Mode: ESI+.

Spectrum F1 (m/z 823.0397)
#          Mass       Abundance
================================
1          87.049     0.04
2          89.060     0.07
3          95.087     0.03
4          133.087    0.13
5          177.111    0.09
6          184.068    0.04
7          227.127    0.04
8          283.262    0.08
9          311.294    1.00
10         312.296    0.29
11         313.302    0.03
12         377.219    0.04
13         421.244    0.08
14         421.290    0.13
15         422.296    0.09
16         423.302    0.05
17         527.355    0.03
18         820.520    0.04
Fragments with one fitting formula: 89.060 C4H9O2+. No confident formula. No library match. Retention 458 s.

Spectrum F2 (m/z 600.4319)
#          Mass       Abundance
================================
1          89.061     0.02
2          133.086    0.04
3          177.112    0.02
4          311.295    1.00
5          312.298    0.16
Ion formula probably C29H62NO11+. This spectrum alone may not be enough to confirm it. Retention 467 s.
Ranked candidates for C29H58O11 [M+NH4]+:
CCCCCCCCCCOCCOCCOCCOCCOCCOCCOCCOCCOCCC(=O)O 18%
CCCCCCCCCCOCCOCCOCCOCCOCCOCCOCCOCCOCC(=O)OC 4%
not listed 78%

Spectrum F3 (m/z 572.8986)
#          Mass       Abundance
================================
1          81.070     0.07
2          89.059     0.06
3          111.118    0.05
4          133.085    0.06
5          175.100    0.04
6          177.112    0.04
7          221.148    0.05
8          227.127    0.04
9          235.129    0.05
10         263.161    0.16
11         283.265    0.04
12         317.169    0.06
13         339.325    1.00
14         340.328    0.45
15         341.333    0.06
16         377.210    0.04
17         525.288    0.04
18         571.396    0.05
Fragments with one fitting formula: 89.059 C4H9O2+, 81.070 C6H9+. No confident formula. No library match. Retention 502 s.

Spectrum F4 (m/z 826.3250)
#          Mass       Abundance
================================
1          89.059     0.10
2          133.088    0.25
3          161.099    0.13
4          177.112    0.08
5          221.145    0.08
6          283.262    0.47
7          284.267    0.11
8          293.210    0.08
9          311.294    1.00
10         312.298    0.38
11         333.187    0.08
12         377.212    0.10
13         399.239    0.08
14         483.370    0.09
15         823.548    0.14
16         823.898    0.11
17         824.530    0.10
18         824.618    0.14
Fragments with one fitting formula: 89.059 C4H9O2+. No confident formula. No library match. Retention 510 s.

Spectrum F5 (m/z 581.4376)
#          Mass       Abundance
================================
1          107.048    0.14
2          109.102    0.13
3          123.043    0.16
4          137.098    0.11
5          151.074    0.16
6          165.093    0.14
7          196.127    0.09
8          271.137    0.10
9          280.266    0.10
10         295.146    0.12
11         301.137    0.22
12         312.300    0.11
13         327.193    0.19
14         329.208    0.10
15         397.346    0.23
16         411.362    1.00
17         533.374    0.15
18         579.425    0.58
Fragments with one fitting formula: 109.102 C8H13+. No confident formula. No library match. Retention 533 s.

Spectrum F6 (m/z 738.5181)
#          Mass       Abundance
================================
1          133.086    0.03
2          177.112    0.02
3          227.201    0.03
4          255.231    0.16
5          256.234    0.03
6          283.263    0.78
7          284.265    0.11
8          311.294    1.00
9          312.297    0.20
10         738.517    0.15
Ranked ion formulas (unconfirmed): C41H72NO10+ 0.16. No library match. Retention 573 s.

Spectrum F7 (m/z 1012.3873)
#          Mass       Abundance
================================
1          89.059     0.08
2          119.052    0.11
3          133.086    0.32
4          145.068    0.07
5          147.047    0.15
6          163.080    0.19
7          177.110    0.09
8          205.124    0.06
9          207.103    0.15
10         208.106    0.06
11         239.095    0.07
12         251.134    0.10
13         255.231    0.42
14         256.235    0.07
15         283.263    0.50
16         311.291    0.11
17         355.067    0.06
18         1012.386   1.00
Fragments with one fitting formula: 89.059 C4H9O2+. Commonly read as 89.059 (polyethylene glycol unit), though other structures fit. No confident formula. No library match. Retention 592 s.

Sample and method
Source: Homo sapiens
Instrument: maXis
Clinical group: transplant recipients, chronic illness
Material: face skin swab
Method: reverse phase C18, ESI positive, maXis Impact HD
Time: clinic visit
Treatment: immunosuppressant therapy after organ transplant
Side: Left
Extract: methanol 100%
Data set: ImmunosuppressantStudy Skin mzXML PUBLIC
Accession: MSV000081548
